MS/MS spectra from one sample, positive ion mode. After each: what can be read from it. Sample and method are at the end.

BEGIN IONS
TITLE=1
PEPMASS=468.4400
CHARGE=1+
57.070 5 C4H9+
62.060 25 C2H8NO+
81.070 4 C6H9+
83.085 3
84.081 5 C5H10N+
85.065 9 C5H9O+
102.091 25 C5H12NO+
123.117 6 C9H15+
311.294 59 C20H39O2+ (C9H19NO lost)
312.297 7
328.320 13 C20H42NO2+ (C9H16O lost)
368.351 94 C23H46NO2+ (C6H12O lost)
369.354 13
468.440 100 C29H58NO3+ (precursor)
END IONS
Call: Likely CCCCCCCCCCCCCCCCCC(=O)OCCN1C(C)(C)CC(O)CC1(C)C or a close isomer (C29H57NO3, [M+H]+). Class: Fatty Acyls. RT = 8.2 min.
Possible structures for C29H57NO3 [M+H]+ (probability): CCCCCCCCCCCCCCCCCC(=O)OCCN1C(C)(C)CC(O)CC1(C)C: 71% | other: 29%

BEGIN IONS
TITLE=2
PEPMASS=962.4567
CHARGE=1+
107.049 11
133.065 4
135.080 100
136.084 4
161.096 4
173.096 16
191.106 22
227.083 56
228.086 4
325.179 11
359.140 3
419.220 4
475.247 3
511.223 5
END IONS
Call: By mass alone: 135.080 C9H11O+, 107.049 C7H7O+. RT = 8.3 min

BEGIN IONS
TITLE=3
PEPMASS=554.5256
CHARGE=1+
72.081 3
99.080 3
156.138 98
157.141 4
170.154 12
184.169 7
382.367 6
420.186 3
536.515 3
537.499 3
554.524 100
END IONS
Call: Tentative formulas, best first: C33H68N3O3+ (86% of fragment height). If right, neutral C33H67N3O3, [M+H]+. Under C33H68N3O3+: fragments: 382.367 C24H48NO2+, 184.169 C11H22NO+, 170.154 C10H20NO+, 156.138 C9H18NO+. RT = 8.2 min

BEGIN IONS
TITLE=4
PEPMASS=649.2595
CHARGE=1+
57.034 4 C3H5O+
115.036 3 C3H8NaO3+
149.023 21 C8H5O3+
205.049 7 C11H9O4+
223.060 4 C11H11O5+
245.042 11 C11H10NaO5+
263.052 21 C11H12NaO6+
279.086 3 C14H15O6+
393.056 4 C19H14NaO8+
411.068 13 C19H16NaO9+
427.103 3
463.244 17 C27H36NaO5+ (C7H6O6 lost)
501.245 6 C26H38NaO8+ (C8H4O3 lost)
649.259 100 C34H42NaO11+ (precursor)
END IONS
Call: Likely formula C34H42O11 ([M+Na]+, ion C34H42NaO11+). RT = 8.2 min

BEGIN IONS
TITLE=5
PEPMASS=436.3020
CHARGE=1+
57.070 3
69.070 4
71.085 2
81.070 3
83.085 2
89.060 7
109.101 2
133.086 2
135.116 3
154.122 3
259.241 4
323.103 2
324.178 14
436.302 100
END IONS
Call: By mass alone: 154.122 C9H16NO+, 135.116 C10H15+, 133.086 C6H13O3+, 109.101 C8H13+, 89.060 C4H9O2+, 83.085 C6H11+, 81.070 C6H9+, 71.085 C5H11+, 69.070 C5H9+, 57.070 C4H9+. RT = 8.2 min

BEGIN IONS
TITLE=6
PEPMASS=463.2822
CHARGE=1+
57.070 2 C4H9+
69.070 2 C5H9+
81.070 1 C6H9+
93.069 1
95.085 1 C7H11+
109.101 1
139.075 1
161.132 1
171.138 5 C10H19O2+
355.223 25 C21H32NaO3+ (C7H8O lost)
356.229 3
396.250 1
421.272 1 C28H37O3+ (H3NaO lost)
463.280 100 C28H40NaO4+ (precursor)
END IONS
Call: Likely formula C28H40O4 ([M+Na]+, ion C28H40NaO4+). RT = 8.2 min.
Possible structures for C28H40O4 [M+Na]+ (probability): Jiangxienone, CC(C)C(C)C=CC(C)C1CCC2C(=CC(=O)OC3(C)CCC=CC3=O)C(=O)CCC21C: 45% | CCCCCC=CCC1OC1C=CC(CC=CCCCC(=O)OC)OCc1ccccc1: 5% | other: 50%

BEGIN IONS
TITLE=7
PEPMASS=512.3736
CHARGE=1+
57.070 20 C4H9+
69.070 46 C5H9+
73.028 29 C3H5O2+
83.085 20 C6H11+
102.091 24 C5H12NO+
135.080 18 C9H11O+
182.080 22 C9H12NO3+
210.076 31 C10H12NO4+
228.086 42
311.294 51 C20H39O2+
340.211 26
368.351 100
379.336 23 C28H43+ (C4H7NO4 lost)
382.221 57
END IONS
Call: Ion formula probably C32H50NO4+. This scan alone may not settle the call. RT = 8.2 min.
Possible structures for C32H49NO4 [M+H]+ (probability): 1-(ergostan-3beta-yl)-aspartate, CC(C)C(C)C=CC(C)C1CCC2C3=CC=C4CC(OC(=O)C(N)CC(=O)O)CCC4(C)C3CCC21C: 18% | other: 82%

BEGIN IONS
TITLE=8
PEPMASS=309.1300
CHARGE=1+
55.054 4 C4H7+
67.054 5 C5H7+
69.070 8 C5H9+
81.070 8 C6H9+
83.085 6 C6H11+
93.070 5 C7H9+
95.085 7 C7H11+
97.101 4 C7H13+
98.060 13
107.085 3 C8H11+
109.101 4 C8H13+
121.101 4 C9H13+ (C5H9NaO6 lost)
133.101 3 C10H13+ (C4H9NaO6 lost)
309.130 100 C14H22NaO6+ (precursor)
END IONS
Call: Likely formula C14H22O6 ([M+Na]+, ion C14H22NaO6+). RT = 8.3 min

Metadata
Sample origin: Alternaria
Acquired on: Q Exactive
Time: 3 weeks
Method: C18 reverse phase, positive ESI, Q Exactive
Material: fungal culture extract
Extract: ethyl acetate
Data set: Chemical and Genetic Fungal Diversity
